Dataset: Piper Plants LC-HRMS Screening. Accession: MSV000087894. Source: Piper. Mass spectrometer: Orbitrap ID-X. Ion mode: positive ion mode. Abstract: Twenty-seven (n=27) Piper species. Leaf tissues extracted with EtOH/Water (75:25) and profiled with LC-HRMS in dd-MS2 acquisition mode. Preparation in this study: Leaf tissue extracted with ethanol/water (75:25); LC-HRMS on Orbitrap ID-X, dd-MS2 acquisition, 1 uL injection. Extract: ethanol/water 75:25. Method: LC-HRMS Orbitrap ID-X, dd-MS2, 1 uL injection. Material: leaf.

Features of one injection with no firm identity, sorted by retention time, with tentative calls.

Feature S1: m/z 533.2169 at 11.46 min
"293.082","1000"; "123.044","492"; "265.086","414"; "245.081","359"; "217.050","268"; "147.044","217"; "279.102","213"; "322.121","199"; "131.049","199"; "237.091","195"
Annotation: Candidate ion formulas, none certain: C31H33O8+ (96% of fragment height). If C31H33O8+: assigned ions: 293.082 C18H13O4+, 279.102 C18H15O3+, 265.086 C17H13O3+, 245.081 C14H13O4+, 237.091 C16H13O2+, 217.050 C12H9O4+, 147.044 C9H7O2+, 131.049 C9H7O+, 123.044 C7H7O2+.

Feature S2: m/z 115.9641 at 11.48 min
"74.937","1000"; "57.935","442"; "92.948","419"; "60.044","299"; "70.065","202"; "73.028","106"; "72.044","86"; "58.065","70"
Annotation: Likely nickel adduct ion: NiC2H4NO+. (p = 0.86)

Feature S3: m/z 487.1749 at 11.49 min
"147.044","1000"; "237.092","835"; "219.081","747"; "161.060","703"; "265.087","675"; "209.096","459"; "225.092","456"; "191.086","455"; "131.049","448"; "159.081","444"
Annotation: Not annotated.

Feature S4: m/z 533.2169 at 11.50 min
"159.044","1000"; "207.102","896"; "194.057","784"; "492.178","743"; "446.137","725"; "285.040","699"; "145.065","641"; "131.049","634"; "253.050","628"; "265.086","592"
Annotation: Candidate ion formulas, none certain: C31H33O8+ (96% of fragment height). If C31H33O8+: fragment formulas: 285.040 C15H9O6+, 265.086 C17H13O3+, 253.050 C15H9O4+, 207.102 C12H15O3+, 159.044 C10H7O2+, 145.065 C10H9O+, 131.049 C9H7O+.

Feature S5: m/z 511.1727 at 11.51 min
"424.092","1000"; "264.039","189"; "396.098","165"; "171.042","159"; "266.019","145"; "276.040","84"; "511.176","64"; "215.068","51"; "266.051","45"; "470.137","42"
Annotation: No confident match or formula.

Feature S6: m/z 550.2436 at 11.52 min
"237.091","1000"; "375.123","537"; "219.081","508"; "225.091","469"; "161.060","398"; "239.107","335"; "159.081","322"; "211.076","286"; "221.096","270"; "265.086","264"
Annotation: Candidate ion formulas, none certain: C31H36NO8+ (100% of fragment height). If C31H36NO8+: main product ions: 375.123 C23H19O5+, 265.086 C17H13O3+, 239.107 C16H15O2+, 237.091 C16H13O2+, 225.091 C15H13O2+, 221.096 C16H13O+, 219.081 C16H11O+, 211.076 C14H11O2+, 161.060 C10H9O2+, 159.081 C11H11O+.

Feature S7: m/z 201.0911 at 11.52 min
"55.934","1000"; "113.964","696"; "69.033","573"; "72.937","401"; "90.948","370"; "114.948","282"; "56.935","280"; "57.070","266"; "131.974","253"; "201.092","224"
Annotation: Ion formula probably C13H13O2+. A better scan would help confirm this. Much of the strong signal is not assigned to this ion.

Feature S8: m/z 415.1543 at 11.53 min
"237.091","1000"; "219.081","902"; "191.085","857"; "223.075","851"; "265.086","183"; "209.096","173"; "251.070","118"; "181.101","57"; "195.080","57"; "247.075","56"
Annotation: Likely formula C26H22O5 ([M+H]+, ion C26H23O5+). (p = 0.82).
Peak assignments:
  m/z 181.101 C14H13+
  m/z 191.085 C15H11+
  m/z 195.080 C14H11O+
  m/z 209.096 C15H13O+
  m/z 219.081 C16H11O+
  m/z 223.075 C15H11O2+
  m/z 237.091 C16H13O2+
  m/z 247.075 C17H11O2+
  m/z 251.070 C16H11O3+
  m/z 265.086 C17H13O3+

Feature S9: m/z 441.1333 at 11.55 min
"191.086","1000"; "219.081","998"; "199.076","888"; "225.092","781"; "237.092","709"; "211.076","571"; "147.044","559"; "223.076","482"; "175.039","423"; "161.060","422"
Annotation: Likely calcium adduct ion: CaC15H31NO9S+. (p = 0.65)

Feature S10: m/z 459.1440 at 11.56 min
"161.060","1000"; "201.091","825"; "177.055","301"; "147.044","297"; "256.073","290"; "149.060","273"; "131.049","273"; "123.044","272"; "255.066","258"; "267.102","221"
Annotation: Likely formula C27H22O7 ([M+H]+, ion C27H23O7+). A better scan would help confirm this. (p = 0.71).
Peak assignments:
  m/z 123.044 C7H7O2+
  m/z 131.049 C9H7O+
  m/z 147.044 C9H7O2+
  m/z 149.060 C9H9O2+
  m/z 161.060 C10H9O2+
  m/z 177.055 C10H9O3+
  m/z 201.091 C13H13O2+
  m/z 255.066 C15H11O4+
  m/z 256.073 C15H12O4+•
  m/z 267.102 C17H15O3+

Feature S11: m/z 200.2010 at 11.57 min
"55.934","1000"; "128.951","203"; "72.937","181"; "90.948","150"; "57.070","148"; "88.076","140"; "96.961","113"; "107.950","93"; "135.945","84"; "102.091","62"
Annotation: Likely formula C12H25NO ([M+H]+, ion C12H26NO+). Much of the strong signal is not assigned to this ion.

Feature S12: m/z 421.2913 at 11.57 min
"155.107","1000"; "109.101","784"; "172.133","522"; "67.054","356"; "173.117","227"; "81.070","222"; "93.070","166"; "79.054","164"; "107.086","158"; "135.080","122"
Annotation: Candidate ion formulas, none certain: C20H41N2O7+ (97% of fragment height). If C20H41N2O7+: main product ions: 173.117 C9H17O3+, 172.133 C9H18NO2+, 155.107 C9H15O2+, 135.080 C9H11O+, 109.101 C8H13+, 107.086 C8H11+, 93.070 C7H9+, 81.070 C6H9+, 79.054 C6H7+, 67.054 C5H7+.

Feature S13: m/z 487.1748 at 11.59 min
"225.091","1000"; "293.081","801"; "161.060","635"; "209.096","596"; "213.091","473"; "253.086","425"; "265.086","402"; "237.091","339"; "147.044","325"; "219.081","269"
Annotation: Candidate ion formulas, none certain: C29H27O7+ (100% of fragment height); C21H31N2O9S+ (96% of fragment height). If C29H27O7+: fragment formulas: 293.081 C18H13O4+, 265.086 C17H13O3+, 253.086 C16H13O3+, 237.091 C16H13O2+, 225.091 C15H13O2+, 219.081 C16H11O+, 213.091 C14H13O2+, 209.096 C15H13O+, 161.060 C10H9O2+, 147.044 C9H7O2+.

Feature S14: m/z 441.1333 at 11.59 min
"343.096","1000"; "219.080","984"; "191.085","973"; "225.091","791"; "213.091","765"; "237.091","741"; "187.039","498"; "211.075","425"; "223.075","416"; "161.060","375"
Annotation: Likely calcium adduct ion: CaC15H31NO9S+. (p = 0.65)

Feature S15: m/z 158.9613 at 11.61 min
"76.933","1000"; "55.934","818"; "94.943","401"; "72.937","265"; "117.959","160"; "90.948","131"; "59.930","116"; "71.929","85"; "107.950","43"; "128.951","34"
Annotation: Reads as inorganic or metal-containing ion. (p = 0.80)

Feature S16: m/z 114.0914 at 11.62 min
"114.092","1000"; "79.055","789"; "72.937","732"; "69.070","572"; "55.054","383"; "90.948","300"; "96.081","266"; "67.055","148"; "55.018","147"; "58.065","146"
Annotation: Likely formula C6H11NO ([M+H]+, ion C6H12NO+). (p = 0.79).
Ranked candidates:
  12% Caprolactam, OC1=NCCCCC1 as [M+H]+
  4% Aminocaproic acid, NCCCCCC(=O)O as [M+H-H2O]+
  4% Leucine, CC(C)CC(N)C(=O)O as [M+H-H2O]+
  3% 3-iminohexan-2-one, CCCC(=N)C(C)=O as [M+H]+
  77% other
Peak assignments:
  m/z 55.018 C3H3O+ (loss of C3H9N)
  m/z 55.054 C4H7+ (loss of C2H5NO)
  m/z 58.065 C3H8N+ (loss of C3H4O)
  m/z 67.055 C5H7+ (loss of CH5NO)
  m/z 69.070 C5H9+ (loss of CH3NO)
  m/z 79.055 C6H7+ (loss of H2O + NH3)
  m/z 96.081 C6H10N+ (loss of H2O)
  m/z 114.092 C6H12NO+ (precursor)

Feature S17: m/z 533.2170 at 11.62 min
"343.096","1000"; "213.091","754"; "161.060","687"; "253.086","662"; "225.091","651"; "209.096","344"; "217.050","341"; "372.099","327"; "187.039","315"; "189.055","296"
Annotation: Candidate ion formulas, none certain: C31H33O8+ (100% of fragment height); C23H37N2O10S+ (100% of fragment height). If C31H33O8+: fragment formulas: 343.096 C22H15O4+, 253.086 C16H13O3+, 225.091 C15H13O2+, 217.050 C12H9O4+, 213.091 C14H13O2+, 209.096 C15H13O+, 189.055 C11H9O3+, 187.039 C11H7O3+, 161.060 C10H9O2+.

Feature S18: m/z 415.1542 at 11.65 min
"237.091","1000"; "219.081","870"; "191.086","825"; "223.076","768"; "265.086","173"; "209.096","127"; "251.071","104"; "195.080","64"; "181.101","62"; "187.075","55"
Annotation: Likely formula C26H22O5 ([M+H]+, ion C26H23O5+). (p = 0.82).
Peak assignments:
  m/z 181.101 C14H13+
  m/z 187.075 C12H11O2+
  m/z 191.086 C15H11+
  m/z 195.080 C14H11O+
  m/z 209.096 C15H13O+
  m/z 219.081 C16H11O+
  m/z 223.076 C15H11O2+
  m/z 237.091 C16H13O2+
  m/z 251.071 C16H11O3+
  m/z 265.086 C17H13O3+

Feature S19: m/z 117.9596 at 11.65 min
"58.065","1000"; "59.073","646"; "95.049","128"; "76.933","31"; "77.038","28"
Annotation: Unassigned.

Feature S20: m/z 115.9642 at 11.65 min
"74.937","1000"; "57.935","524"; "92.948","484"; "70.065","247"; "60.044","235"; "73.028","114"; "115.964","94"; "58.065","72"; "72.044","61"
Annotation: Likely nickel adduct ion: NiC2H4NO+. (p = 0.86)

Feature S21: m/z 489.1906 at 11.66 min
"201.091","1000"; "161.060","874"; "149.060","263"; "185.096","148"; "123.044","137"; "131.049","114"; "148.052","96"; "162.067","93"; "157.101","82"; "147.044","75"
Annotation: Ion formula probably C29H29O7+. (p = 0.60).
Peak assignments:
  m/z 123.044 C7H7O2+
  m/z 131.049 C9H7O+
  m/z 147.044 C9H7O2+
  m/z 149.060 C9H9O2+
  m/z 157.101 C12H13+
  m/z 161.060 C10H9O2+
  m/z 185.096 C13H13O+
  m/z 201.091 C13H13O2+

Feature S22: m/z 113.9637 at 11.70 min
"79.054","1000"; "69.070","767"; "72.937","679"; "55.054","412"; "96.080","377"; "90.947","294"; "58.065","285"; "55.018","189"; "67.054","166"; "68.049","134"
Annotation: Not annotated.

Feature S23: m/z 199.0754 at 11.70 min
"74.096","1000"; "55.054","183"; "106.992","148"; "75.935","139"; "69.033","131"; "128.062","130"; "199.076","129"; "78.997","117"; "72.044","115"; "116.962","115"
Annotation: Ion formula C13H11O2+; adduct and structure open. A better scan would help confirm this. Much of the strong signal is not assigned to this ion.

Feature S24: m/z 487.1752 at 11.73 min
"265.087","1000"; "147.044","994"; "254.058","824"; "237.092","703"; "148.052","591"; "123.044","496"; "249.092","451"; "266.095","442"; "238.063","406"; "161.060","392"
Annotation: Likely calcium adduct ion: CaC17H37NO10S+. (p = 0.56)

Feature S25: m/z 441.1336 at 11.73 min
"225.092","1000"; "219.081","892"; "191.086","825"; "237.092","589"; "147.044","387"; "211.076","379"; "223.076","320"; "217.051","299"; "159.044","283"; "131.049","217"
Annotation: Likely calcium adduct ion: CaC15H31NO9S+. (p = 0.65)

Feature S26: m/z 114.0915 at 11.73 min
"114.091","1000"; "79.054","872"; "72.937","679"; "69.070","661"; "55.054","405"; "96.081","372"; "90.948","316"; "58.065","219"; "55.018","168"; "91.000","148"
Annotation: Likely formula C6H11NO ([M+H]+, ion C6H12NO+). (p = 0.79).
Ranked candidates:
  12% Caprolactam, OC1=NCCCCC1 as [M+H]+
  4% Aminocaproic acid, NCCCCCC(=O)O as [M+H-H2O]+
  4% Leucine, CC(C)CC(N)C(=O)O as [M+H-H2O]+
  3% 3-iminohexan-2-one, CCCC(=N)C(C)=O as [M+H]+
  77% other
Peak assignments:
  m/z 55.018 C3H3O+ (loss of C3H9N)
  m/z 55.054 C4H7+ (loss of C2H5NO)
  m/z 58.065 C3H8N+ (loss of C3H4O)
  m/z 69.070 C5H9+ (loss of CH3NO)
  m/z 79.054 C6H7+ (loss of H2O + NH3)
  m/z 96.081 C6H10N+ (loss of H2O)
  m/z 114.091 C6H12NO+ (precursor)

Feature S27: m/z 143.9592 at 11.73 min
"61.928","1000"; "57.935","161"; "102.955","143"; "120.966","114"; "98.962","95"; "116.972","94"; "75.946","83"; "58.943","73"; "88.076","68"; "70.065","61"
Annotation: Reads as inorganic or metal-containing ion. (p = 0.80)

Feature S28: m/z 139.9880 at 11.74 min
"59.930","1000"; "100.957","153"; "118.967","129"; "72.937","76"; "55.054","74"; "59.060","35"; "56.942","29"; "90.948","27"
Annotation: Reads as inorganic or metal-containing ion. (p = 0.80)

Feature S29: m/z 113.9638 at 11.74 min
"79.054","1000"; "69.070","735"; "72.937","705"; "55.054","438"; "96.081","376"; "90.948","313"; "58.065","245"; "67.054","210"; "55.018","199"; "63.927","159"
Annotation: Unknown.

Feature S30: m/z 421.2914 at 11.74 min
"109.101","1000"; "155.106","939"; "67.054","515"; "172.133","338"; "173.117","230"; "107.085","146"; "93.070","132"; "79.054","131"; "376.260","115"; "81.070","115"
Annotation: Candidate ion formulas, none certain: C20H41N2O7+ (89% of fragment height). If C20H41N2O7+: fragments: 173.117 C9H17O3+, 172.133 C9H18NO2+, 155.106 C9H15O2+, 109.101 C8H13+, 107.085 C8H11+, 93.070 C7H9+, 81.070 C6H9+, 79.054 C6H7+, 67.054 C5H7+.
